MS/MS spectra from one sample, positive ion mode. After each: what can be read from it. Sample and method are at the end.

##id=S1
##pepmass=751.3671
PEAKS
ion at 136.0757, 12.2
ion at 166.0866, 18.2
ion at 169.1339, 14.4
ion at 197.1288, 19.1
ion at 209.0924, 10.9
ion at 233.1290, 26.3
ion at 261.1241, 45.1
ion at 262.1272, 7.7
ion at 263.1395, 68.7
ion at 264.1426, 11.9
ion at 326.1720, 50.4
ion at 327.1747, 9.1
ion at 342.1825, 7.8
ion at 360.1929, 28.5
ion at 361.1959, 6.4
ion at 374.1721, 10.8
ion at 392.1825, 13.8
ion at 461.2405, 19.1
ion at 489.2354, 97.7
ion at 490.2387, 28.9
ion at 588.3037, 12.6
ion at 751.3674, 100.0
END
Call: Fragment formulas: 197.1288 C10H17N2O2+, 169.1339 C9H17N2O+, 166.0866 C9H12NO2+, 136.0757 C8H10NO+. [M+H]+ of C38H50N6O10; probably CC(C)C(NC(=O)C1CCCN1C(=O)C(N)Cc1ccc(O)cc1)C(=O)NC(CCC(=O)O)C(=O)N1CCCC1C(=O)NC(Cc1ccccc1)C(=O)O or a near isomer. Estimated probability 0.75. Retention 3.5 min.
Chance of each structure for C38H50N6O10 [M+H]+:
- CC(C)C(NC(=O)C1CCCN1C(=O)C(N)Cc1ccc(O)cc1)C(=O)NC(CCC(=O)O)C(=O)N1CCCC1C(=O)NC(Cc1ccccc1)C(=O)O: 75%
- none of these: 25%

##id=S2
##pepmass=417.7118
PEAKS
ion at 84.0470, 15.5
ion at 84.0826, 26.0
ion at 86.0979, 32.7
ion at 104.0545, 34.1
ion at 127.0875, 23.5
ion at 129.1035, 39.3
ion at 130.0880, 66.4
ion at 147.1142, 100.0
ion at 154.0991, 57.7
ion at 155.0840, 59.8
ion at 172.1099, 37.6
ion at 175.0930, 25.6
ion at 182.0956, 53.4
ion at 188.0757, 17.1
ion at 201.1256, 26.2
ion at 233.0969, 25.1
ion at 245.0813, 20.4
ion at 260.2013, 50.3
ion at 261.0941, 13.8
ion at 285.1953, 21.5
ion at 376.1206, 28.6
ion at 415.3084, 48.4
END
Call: Low-mass fragments fit 129.1035 C6H13N2O+, 86.0979 C5H12N+. Retention 2.2 min.

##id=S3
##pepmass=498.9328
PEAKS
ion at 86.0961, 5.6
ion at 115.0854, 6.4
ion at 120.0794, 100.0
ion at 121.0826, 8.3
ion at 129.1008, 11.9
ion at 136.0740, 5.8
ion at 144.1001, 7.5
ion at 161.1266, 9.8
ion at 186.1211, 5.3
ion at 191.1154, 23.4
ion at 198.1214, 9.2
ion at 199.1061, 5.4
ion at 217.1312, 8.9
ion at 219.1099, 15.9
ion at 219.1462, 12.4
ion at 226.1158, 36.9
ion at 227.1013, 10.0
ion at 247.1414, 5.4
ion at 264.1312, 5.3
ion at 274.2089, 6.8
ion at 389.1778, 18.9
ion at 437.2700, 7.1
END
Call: Low-mass fragments fit 115.0854 C5H11N2O+, 86.0961 C5H12N+. Retention 3.8 min.

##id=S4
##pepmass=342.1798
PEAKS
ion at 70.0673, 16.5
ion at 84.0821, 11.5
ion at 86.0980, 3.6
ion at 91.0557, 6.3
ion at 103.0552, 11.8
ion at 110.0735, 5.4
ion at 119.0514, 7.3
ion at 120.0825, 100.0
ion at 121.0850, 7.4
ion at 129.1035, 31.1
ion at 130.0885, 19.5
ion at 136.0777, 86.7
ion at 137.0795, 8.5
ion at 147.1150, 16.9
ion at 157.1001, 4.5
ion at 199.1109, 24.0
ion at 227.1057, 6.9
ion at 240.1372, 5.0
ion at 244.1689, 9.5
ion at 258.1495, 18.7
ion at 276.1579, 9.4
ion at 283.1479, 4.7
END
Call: Low-mass fragments fit 129.1035 C6H13N2O+, 84.0821 C5H10N+. Retention 2.3 min.

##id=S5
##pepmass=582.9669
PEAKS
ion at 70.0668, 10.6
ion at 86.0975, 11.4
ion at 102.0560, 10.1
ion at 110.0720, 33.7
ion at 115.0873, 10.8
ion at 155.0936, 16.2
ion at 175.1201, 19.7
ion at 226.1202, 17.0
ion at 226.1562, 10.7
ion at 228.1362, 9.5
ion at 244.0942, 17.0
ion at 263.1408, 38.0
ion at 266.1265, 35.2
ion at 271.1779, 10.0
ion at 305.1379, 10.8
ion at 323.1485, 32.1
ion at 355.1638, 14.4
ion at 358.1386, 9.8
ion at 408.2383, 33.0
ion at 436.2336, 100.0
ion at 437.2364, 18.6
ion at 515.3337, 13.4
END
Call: Low-mass fragments fit 115.0873 C5H11N2O+, 102.0560 C4H8NO2+, 86.0975 C5H12N+. Retention 3.5 min.

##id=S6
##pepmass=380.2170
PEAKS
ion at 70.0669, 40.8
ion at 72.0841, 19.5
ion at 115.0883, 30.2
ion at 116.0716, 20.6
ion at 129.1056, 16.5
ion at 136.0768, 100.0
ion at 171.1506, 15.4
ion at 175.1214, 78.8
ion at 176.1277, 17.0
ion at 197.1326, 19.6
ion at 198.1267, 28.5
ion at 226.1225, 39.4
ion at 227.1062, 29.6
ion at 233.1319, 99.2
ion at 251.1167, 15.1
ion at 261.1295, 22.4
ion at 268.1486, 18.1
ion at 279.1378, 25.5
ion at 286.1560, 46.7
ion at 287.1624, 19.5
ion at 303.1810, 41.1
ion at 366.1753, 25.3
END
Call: Tentatively Val-Val-Tyr, CC(C)C(N)C(=O)NC(C(=O)NC(Cc1ccc(O)cc1)C(=O)O)C(C)C or a related isomer (C19H29N3O5, [M+H]+). Likely class: Polypeptides. A better scan would help confirm this. Estimated probability 0.62. Retention 2.1 min.
Chance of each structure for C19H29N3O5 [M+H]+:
- Val-Val-Tyr, CC(C)C(N)C(=O)NC(C(=O)NC(Cc1ccc(O)cc1)C(=O)O)C(C)C: 62%
- none of these: 38%

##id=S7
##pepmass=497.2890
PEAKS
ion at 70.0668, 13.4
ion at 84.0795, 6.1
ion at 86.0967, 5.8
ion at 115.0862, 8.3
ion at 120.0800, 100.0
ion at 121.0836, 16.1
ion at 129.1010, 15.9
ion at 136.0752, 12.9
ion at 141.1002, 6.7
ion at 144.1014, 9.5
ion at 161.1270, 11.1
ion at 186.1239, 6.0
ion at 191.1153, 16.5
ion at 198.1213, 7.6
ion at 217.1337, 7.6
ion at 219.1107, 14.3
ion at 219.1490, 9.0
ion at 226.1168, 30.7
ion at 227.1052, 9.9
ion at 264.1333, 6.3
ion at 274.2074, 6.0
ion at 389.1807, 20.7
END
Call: Low-mass fragments fit 115.0862 C5H11N2O+, 86.0967 C5H12N+, 84.0795 C5H10N+. Retention 3.8 min.

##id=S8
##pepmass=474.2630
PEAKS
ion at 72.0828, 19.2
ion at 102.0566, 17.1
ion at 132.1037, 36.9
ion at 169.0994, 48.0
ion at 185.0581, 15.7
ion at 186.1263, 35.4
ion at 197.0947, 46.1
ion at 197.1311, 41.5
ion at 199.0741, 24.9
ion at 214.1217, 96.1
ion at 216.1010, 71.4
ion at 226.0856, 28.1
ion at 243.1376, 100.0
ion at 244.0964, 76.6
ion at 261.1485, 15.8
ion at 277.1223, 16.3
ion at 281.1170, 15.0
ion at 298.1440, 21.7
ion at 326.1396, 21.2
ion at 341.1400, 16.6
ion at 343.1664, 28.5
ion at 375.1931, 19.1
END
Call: Tentative formulas, best first: C30H36NO4+ 0.38. Retention 2.2 min.

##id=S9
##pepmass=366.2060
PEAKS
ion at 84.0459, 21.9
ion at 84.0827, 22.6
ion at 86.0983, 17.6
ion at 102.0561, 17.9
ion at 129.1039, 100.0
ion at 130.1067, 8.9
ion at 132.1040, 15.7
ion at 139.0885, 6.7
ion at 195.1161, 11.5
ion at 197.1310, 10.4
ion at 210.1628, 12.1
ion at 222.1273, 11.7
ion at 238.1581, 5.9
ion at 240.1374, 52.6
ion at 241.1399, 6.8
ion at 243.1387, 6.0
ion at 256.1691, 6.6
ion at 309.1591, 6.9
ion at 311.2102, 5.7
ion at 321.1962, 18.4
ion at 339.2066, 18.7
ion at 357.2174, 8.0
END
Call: Low-mass fragments fit 102.0561 C4H8NO2+, 84.0459 C4H6NO+. Retention 2.1 min.

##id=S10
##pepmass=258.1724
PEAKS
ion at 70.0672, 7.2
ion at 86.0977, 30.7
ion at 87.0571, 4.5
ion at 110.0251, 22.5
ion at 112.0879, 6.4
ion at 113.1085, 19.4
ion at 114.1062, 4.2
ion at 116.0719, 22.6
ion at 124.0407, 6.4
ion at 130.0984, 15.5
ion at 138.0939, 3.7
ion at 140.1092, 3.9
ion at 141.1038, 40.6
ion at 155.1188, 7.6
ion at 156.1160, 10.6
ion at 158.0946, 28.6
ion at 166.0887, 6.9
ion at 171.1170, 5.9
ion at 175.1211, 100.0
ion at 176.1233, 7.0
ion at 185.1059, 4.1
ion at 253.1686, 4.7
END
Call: Ion formula probably C13H24NO4+. This spectrum alone may not be enough to confirm it. Estimated probability 0.65. Retention 2.0 min.
Chance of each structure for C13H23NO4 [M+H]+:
- 4-oxo-4-(2,2,6,6-tetramethylpiperidin-4-yl)oxybutanoic acid, CC1(C)CC(OC(=O)CCC(=O)O)CC(C)(C)N1: 22%
- none of these: 78%

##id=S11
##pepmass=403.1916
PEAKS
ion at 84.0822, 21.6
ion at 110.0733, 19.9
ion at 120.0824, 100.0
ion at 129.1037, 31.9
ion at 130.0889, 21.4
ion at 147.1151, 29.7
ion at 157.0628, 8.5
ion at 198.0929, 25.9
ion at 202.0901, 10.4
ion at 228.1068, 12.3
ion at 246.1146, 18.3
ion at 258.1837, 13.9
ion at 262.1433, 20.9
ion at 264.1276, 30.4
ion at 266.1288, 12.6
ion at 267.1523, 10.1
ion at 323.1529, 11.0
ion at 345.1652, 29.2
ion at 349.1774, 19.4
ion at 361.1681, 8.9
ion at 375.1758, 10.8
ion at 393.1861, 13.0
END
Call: Low-mass fragments fit 84.0822 C5H10N+. Retention 2.3 min.

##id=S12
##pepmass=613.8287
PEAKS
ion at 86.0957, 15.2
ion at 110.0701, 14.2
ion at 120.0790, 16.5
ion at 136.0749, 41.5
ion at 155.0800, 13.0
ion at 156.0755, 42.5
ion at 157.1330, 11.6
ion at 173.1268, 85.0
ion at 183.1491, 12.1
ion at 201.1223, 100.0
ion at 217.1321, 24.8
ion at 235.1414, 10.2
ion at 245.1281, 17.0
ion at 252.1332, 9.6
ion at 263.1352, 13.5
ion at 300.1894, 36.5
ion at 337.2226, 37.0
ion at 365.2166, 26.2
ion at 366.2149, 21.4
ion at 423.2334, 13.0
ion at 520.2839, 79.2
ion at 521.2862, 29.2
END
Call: Low-mass fragments fit 86.0957 C5H12N+. Retention 3.8 min.

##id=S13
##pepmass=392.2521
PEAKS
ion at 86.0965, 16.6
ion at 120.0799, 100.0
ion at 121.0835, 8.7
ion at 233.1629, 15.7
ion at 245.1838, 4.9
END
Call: Peaks explained: 245.1838 C12H25N2O3+, 233.1629 C14H21N2O+, 86.0965 C5H12N+. Tentatively Phe-Leu-Ile, CCC(C)C(NC(=O)C(CC(C)C)NC(=O)C(N)Cc1ccccc1)C(=O)O or a related isomer (C21H33N3O4, [M+H]+). Estimated probability 0.53. Retention 3.8 min.

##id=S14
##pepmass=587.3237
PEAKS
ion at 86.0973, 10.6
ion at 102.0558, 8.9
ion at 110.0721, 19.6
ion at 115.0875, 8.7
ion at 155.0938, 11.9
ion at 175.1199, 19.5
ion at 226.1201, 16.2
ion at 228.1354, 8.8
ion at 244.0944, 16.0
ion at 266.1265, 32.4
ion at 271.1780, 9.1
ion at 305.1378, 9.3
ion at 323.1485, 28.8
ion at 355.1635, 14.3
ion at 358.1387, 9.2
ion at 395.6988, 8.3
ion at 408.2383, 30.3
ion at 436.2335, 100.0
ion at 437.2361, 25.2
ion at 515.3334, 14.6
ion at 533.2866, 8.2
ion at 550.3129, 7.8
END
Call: Low-mass fragments fit 115.0875 C5H11N2O+, 102.0558 C4H8NO2+, 86.0973 C5H12N+. Retention 3.5 min.

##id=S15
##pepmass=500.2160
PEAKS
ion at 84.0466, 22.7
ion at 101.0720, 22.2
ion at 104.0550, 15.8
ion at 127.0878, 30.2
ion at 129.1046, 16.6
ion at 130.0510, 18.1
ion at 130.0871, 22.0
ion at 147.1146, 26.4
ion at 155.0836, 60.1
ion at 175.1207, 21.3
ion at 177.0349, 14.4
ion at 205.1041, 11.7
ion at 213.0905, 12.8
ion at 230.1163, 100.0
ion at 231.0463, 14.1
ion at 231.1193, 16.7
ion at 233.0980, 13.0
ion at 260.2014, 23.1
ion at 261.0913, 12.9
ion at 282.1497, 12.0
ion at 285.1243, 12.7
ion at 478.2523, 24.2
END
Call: Low-mass fragments fit 127.0878 C6H11N2O+, 101.0720 C4H9N2O+. Retention 2.2 min.

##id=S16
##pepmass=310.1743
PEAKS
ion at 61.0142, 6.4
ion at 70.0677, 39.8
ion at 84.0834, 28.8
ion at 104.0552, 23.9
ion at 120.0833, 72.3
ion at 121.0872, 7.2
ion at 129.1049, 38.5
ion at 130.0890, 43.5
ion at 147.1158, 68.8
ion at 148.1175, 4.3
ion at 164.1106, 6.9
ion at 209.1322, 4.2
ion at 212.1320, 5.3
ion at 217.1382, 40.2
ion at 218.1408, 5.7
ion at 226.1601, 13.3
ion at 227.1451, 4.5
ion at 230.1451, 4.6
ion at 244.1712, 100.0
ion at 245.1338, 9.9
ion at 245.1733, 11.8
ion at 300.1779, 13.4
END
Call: Ion formula probably C13H25N3NaO4+. Another ion of the same compound would help confirm this. Much of the strong signal is not assigned to this ion. Retention 2.9 min.

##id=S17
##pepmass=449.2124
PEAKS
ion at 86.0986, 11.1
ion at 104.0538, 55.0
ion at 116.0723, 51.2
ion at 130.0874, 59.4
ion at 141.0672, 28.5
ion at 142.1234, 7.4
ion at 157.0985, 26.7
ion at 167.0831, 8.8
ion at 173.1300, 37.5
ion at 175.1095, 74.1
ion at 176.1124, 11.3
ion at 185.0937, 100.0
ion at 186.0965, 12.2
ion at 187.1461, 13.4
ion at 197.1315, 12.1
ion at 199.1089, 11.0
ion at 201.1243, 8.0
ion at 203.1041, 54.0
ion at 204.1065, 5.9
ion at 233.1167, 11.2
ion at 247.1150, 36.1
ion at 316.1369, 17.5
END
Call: Ion formula probably C20H29N6O6+. This spectrum alone may not be enough to confirm it. Estimated probability 0.61. Retention 1.9 min.

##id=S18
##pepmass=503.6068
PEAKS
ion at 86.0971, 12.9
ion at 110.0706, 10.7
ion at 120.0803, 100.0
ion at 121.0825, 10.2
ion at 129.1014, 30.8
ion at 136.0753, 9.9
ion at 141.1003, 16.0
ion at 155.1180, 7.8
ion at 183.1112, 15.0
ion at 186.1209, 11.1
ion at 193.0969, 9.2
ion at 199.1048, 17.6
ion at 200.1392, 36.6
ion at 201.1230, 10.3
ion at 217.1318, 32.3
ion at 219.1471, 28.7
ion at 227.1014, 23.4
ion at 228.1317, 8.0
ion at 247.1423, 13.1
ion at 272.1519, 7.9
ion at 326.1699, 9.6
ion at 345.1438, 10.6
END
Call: Low-mass fragments fit 86.0971 C5H12N+. Retention 3.8 min.

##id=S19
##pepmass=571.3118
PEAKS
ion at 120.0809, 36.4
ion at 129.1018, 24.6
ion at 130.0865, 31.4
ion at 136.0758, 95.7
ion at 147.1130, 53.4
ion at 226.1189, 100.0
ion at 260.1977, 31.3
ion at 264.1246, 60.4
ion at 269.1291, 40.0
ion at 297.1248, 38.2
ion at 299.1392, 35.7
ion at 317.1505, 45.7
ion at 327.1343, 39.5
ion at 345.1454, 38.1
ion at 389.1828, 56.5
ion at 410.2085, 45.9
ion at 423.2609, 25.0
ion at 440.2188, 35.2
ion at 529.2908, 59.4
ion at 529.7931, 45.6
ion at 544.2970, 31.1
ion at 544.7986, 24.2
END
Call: Precursor loses HCN to 544.2970. Tentative formulas, best first: C30H43N4O7+ 0.11. Retention 3.6 min.

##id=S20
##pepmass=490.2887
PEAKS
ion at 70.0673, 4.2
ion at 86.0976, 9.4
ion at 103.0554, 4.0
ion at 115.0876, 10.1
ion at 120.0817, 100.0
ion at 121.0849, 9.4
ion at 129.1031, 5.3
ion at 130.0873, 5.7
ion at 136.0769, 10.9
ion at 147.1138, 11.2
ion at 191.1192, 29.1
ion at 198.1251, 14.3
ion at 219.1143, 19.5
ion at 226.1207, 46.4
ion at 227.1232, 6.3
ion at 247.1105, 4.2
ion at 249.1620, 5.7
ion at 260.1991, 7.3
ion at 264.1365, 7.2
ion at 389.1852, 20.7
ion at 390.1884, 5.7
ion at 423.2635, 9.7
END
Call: Low-mass fragments fit 130.0873 C6H12NO2+, 115.0876 C5H11N2O+, 86.0976 C5H12N+. Retention 3.6 min.

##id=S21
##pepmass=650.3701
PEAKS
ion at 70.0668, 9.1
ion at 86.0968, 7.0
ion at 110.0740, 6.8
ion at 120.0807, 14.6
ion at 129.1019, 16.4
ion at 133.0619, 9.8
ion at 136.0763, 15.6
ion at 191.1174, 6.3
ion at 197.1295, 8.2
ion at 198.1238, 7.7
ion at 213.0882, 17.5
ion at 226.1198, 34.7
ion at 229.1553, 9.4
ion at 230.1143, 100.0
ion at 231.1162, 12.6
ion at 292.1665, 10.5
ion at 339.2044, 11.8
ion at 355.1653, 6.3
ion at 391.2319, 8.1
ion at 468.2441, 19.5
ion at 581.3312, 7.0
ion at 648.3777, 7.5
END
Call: Low-mass fragments fit 86.0968 C5H12N+. Retention 3.6 min.

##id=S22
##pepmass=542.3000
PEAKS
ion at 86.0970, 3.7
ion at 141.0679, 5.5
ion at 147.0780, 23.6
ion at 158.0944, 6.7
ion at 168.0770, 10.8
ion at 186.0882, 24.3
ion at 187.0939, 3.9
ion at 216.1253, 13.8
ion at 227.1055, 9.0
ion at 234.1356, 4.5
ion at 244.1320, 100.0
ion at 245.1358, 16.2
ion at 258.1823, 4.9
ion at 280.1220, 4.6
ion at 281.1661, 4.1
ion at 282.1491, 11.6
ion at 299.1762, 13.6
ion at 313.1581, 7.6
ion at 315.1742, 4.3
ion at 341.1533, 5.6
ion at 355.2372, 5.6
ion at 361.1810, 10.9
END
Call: Tentative formulas, best first: C33H40N3O4+ 0.16. Retention 1.9 min.

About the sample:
Source: Mus musculus
Mass spectrometer: impact
Method: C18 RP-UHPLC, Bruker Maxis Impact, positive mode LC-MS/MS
Keywords: GNPS, Metabolomics, mus musculus
